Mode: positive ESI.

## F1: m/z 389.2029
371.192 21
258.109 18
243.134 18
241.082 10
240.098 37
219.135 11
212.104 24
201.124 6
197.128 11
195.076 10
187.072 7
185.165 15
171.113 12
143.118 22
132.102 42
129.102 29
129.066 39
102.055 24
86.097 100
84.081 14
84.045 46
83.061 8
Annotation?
Likely formula C16H28N4O7 ([M+H]+, ion C16H29N4O7+). A better scan would help confirm this. (p = 0.91). Retention 82 s.
Peaks: 371.192 C16H27N4O6+; 258.109 C10H16N3O5+; 243.134 C11H19N2O4+; 241.082 C10H13N2O5+; 240.098 C10H14N3O4+; 219.135 C9H19N2O4+; 212.104 C9H14N3O3+; 201.124 C9H17N2O3+; 197.128 C10H17N2O2+; 195.076 C9H11N2O3+; 187.072 C7H11N2O4+; 185.165 C10H21N2O+; 171.113 C8H15N2O2+; 143.118 C7H15N2O+; 132.102 C6H14NO2+; 129.102 C6H13N2O+; 129.066 C5H9N2O2+; 102.055 C4H8NO2+; 86.097 C5H12N+; 84.081 C5H10N+; 84.045 C4H6NO+; 83.061 C4H7N2+

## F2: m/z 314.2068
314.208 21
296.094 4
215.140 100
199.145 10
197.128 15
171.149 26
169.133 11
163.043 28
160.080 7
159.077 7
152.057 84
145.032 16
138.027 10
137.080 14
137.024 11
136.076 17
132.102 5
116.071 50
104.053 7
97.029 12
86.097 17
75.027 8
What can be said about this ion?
Likely formula C15H27N3O4 ([M+H]+, ion C15H28N3O4+). (p = 0.87). Retention 82 s.
Peaks: 314.208 C15H28N3O4+ (precursor); 215.140 C10H19N2O3+; 199.145 C10H19N2O2+; 197.128 C10H17N2O2+; 171.149 C9H19N2O+; 169.133 C9H17N2O+; 159.077 C6H11N2O3+; 137.024 C7H5O3+; 136.076 C8H10NO+; 132.102 C6H14NO2+; 116.071 C5H10NO2+; 97.029 C5H5O2+; 86.097 C5H12N+

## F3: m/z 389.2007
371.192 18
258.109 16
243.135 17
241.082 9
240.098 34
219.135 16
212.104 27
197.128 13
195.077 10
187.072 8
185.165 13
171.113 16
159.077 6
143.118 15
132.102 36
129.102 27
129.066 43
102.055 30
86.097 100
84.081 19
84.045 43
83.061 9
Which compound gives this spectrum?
Likely formula C16H28N4O7 ([M+H]+, ion C16H29N4O7+). A better scan would help confirm this. (p = 0.87). Retention 83 s.
Peaks: 371.192 C16H27N4O6+; 258.109 C10H16N3O5+; 243.135 C11H19N2O4+; 241.082 C10H13N2O5+; 240.098 C10H14N3O4+; 219.135 C9H19N2O4+; 212.104 C9H14N3O3+; 197.128 C10H17N2O2+; 195.077 C9H11N2O3+; 187.072 C7H11N2O4+; 185.165 C10H21N2O+; 171.113 C8H15N2O2+; 159.077 C6H11N2O3+; 143.118 C7H15N2O+; 132.102 C6H14NO2+; 129.102 C6H13N2O+; 129.066 C5H9N2O2+; 102.055 C4H8NO2+; 86.097 C5H12N+; 84.081 C5H10N+; 84.045 C4H6NO+; 83.061 C4H7N2+

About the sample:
Organism or sample type: Bacillus subtilis
Mass spectrometer: Q Exactive
Preparation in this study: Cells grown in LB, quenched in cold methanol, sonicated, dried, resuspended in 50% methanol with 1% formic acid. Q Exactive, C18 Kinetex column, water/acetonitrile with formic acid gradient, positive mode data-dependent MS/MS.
Dataset: Bacillus-Fungus interaction IV
